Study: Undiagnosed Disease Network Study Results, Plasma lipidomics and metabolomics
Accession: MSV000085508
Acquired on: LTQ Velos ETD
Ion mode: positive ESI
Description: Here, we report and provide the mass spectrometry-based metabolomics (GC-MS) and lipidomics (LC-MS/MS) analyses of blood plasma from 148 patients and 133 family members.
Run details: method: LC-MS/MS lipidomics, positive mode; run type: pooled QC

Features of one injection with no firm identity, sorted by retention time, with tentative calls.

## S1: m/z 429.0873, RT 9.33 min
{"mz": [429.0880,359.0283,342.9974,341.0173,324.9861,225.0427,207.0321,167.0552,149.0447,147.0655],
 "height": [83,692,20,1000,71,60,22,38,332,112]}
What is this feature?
Likely siloxane background ion. Estimated probability 0.95.

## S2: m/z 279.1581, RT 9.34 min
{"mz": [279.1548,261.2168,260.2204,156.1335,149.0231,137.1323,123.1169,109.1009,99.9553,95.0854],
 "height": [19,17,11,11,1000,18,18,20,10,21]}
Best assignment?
[M+H]+ of C16H22O4; a weak lead is Dibutyl phthalate, CCCCOC(=O)c1ccccc1C(=O)OCCCC or something close to it. Class: Benzene and substituted derivatives. Estimated probability 0.52.
Assigned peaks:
  149.0231 C8H5O3+
Structure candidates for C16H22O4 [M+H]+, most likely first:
  Dibutyl phthalate, CCCCOC(=O)c1ccccc1C(=O)OCCCC, p=0.52
  Diisobutyl phthalate, CC(C)COC(=O)c1ccccc1C(=O)OCC(C)C, p=0.07
  MEHP, CCCCC(CC)COC(=O)c1ccccc1C(=O)O, p=0.05
  none of these, p=0.36

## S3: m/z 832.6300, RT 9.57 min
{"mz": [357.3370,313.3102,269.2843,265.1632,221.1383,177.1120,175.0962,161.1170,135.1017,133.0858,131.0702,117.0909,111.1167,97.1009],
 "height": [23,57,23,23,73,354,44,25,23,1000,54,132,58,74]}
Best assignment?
[M+NH4]+ of C42H86O14; a weak lead is CCCCCCCCCCCCCCCCOCCOCCOCCOCCOCCOCCOCCOCCOCCOCCOCCOCCOCCO or something close to it. Class: Organooxygen compounds. Estimated probability 0.56.
Assigned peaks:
  97.1009 C7H13+
  111.1167 C8H15+
  117.0909 C6H13O2+
  131.0702 C6H11O3+
  133.0858 C6H13O3+
  175.0962 C8H15O4+
  177.1120 C8H17O4+
  221.1383 C10H21O5+
  313.3102 C20H41O2+
Structure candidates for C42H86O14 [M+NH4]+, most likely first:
  CCCCCCCCCCCCCCCCOCCOCCOCCOCCOCCOCCOCCOCCOCCOCCOCCOCCOCCO, p=0.56
  none of these, p=0.44

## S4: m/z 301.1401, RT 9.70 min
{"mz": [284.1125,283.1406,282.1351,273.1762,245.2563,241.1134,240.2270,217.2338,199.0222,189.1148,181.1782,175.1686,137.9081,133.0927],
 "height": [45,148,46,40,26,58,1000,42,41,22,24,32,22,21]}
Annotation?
Tentative composition C16H22NaO4+. A better scan would help confirm this.

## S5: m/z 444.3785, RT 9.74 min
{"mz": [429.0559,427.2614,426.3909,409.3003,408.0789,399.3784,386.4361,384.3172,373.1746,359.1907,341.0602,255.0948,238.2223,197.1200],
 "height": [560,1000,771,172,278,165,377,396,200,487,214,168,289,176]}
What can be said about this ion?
Tentative composition C24H50N3O4+. A better scan would help confirm this. Much of the strong signal is not assigned to this ion.

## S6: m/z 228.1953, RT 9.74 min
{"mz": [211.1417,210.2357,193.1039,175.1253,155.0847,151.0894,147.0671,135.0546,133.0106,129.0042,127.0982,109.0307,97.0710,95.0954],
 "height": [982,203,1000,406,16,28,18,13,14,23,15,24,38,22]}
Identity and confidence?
Tentative composition C13H26NO2+. A better scan would help confirm this. Much of the strong signal is not assigned to this ion.

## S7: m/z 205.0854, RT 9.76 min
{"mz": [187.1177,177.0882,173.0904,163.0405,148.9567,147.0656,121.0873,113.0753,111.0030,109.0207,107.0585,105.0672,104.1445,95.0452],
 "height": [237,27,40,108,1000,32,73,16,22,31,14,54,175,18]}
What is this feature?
Tentative composition C12H13O3+. A better scan would help confirm this. Much of the strong signal is not assigned to this ion.

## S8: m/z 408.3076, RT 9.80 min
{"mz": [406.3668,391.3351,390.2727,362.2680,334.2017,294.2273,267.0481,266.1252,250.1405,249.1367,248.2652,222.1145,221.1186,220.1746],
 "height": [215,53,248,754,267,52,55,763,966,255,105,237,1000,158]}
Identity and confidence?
Ion formula C22H43NNaO4+; adduct and structure open. Another ion of the same compound would help confirm this.

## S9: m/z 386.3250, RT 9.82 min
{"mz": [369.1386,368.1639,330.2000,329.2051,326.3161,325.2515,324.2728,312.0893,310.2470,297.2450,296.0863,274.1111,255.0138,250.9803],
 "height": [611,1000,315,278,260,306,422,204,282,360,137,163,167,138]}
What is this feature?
Tentative composition C22H44NO4+.

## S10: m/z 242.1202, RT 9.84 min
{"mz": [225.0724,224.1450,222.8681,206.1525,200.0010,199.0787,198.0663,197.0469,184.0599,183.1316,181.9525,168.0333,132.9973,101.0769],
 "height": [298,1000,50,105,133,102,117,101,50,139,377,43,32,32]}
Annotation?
Tentative composition C12H20NO2S+. A better scan would help confirm this. Much of the strong signal is not assigned to this ion.

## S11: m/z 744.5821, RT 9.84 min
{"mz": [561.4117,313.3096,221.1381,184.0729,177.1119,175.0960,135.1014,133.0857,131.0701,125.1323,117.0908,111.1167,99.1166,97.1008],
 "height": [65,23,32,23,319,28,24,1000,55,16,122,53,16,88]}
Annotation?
[M+NH4]+ of C38H78O12; a weak lead is CCCCCCCCCCCCCCCCOCCOCCOCCOCCOCCOCCOCCOCCOCCOCCOCCO or something close to it. Class: Organooxygen compounds. Estimated probability 0.62.
Assigned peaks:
  97.1008 C7H13+
  111.1167 C8H15+
  117.0908 C6H13O2+
  131.0701 C6H11O3+
  133.0857 C6H13O3+
  177.1119 C8H17O4+
Structure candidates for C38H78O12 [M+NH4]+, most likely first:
  CCCCCCCCCCCCCCCCOCCOCCOCCOCCOCCOCCOCCOCCOCCOCCOCCO, p=0.62
  none of these, p=0.38

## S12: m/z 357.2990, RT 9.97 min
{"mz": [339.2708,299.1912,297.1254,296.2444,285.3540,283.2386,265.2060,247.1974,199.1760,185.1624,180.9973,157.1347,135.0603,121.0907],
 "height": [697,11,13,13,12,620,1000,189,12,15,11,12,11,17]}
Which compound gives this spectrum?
Ion formula C21H41O4+; adduct and structure open. A better scan would help confirm this. Much of the strong signal is not assigned to this ion.

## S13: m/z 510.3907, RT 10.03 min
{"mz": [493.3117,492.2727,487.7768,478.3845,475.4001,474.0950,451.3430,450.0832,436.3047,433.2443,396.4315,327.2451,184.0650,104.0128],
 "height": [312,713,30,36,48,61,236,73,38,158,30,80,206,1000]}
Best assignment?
Tentative composition C26H57NO6P+. Estimated probability 0.54.

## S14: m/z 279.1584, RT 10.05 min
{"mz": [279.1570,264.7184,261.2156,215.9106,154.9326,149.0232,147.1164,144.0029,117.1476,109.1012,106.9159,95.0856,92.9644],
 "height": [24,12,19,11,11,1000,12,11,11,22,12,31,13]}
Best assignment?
[M+H]+ of C16H22O4; a weak lead is Dibutyl phthalate, CCCCOC(=O)c1ccccc1C(=O)OCCCC or something close to it. Class: Benzene and substituted derivatives. Estimated probability 0.52.
Assigned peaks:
  149.0232 C8H5O3+
  279.1570 C16H23O4+ precursor
Structure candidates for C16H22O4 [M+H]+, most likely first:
  Dibutyl phthalate, CCCCOC(=O)c1ccccc1C(=O)OCCCC, p=0.52
  Diisobutyl phthalate, CC(C)COC(=O)c1ccccc1C(=O)OCC(C)C, p=0.07
  MEHP, CCCCC(CC)COC(=O)c1ccccc1C(=O)O, p=0.05
  none of these, p=0.36

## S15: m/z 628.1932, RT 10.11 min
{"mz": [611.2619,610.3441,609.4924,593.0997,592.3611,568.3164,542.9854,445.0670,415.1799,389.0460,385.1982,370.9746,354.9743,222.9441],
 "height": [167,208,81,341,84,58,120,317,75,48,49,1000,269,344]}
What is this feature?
Likely siloxane background ion. A better scan would help confirm this. Estimated probability 0.93.

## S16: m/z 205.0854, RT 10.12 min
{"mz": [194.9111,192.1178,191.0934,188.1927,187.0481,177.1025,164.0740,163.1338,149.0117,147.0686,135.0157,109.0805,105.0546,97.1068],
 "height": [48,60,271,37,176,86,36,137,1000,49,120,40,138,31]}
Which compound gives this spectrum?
Tentative composition C12H13O3+. Much of the strong signal is not assigned to this ion.

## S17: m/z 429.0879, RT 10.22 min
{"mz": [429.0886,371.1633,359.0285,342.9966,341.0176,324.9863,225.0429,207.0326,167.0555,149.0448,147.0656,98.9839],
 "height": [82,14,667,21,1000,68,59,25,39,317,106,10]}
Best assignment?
Likely siloxane background ion. Estimated probability 0.95.

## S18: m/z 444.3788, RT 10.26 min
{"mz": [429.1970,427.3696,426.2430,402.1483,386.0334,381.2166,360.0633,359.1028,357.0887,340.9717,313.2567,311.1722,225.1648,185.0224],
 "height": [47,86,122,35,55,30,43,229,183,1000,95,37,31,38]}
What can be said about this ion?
Likely siloxane background ion. A better scan would help confirm this. Estimated probability 0.93.

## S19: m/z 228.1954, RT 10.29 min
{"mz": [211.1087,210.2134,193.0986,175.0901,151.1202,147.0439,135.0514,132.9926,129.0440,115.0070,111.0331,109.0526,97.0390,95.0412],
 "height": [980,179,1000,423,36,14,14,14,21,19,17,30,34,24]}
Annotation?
Tentative composition C13H26NO2+. A better scan would help confirm this. Much of the strong signal is not assigned to this ion.

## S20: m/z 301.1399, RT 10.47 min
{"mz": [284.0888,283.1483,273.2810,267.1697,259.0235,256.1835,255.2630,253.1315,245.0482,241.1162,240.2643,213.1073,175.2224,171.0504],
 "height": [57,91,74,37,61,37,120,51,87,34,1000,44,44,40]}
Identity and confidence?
Ion formula C16H22NaO4+; adduct and structure open. Another ion of the same compound would help confirm this.

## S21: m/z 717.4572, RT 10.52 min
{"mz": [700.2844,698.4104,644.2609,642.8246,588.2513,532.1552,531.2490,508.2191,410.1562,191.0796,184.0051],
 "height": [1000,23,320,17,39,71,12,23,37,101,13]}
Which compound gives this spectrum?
Tentative composition C42H61N4O6+. A better scan would help confirm this. Much of the strong signal is not assigned to this ion.

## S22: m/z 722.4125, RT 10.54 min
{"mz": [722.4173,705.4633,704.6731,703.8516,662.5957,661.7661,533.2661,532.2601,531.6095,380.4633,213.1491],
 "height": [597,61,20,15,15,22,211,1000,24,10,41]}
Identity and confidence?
Tentative composition C42H57N3NaO6+. A better scan would help confirm this.

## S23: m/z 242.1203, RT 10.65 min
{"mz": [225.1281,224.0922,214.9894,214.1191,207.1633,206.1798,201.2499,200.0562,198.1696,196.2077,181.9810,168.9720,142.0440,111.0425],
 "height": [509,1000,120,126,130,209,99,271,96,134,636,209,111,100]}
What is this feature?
Tentative composition C12H20NO2S+. A better scan would help confirm this. Much of the strong signal is not assigned to this ion.

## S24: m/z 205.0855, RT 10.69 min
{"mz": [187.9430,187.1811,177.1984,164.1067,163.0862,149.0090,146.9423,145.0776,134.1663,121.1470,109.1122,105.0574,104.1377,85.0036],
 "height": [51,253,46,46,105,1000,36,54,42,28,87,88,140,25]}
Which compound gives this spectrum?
Tentative composition C12H13O3+. A better scan would help confirm this. Much of the strong signal is not assigned to this ion.

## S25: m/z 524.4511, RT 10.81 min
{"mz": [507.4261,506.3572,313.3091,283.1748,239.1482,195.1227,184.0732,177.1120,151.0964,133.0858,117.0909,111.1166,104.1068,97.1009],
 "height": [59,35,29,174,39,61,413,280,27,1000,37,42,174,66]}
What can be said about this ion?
Small ions: 133.0858 C6H13O3+, 104.1068 C5H14NO+, 97.1009 C7H13+.

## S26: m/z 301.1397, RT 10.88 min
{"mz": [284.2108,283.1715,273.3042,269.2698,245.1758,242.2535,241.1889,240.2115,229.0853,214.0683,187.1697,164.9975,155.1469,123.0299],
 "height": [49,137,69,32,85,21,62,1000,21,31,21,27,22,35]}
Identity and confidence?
Tentative composition C16H22NaO4+. A better scan would help confirm this.

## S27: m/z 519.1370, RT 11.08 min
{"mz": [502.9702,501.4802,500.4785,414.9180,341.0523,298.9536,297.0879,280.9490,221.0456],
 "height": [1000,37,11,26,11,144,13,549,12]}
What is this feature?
Likely siloxane background ion. A better scan would help confirm this. Estimated probability 0.93.

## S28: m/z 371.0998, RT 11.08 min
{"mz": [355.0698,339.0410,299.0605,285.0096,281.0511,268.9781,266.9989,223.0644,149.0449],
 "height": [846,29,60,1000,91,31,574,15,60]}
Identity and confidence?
Likely siloxane background ion. A better scan would help confirm this. Estimated probability 0.93.

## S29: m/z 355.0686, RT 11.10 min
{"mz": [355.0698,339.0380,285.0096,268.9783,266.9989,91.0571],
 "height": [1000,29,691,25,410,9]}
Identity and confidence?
Likely siloxane background ion. Estimated probability 0.95.
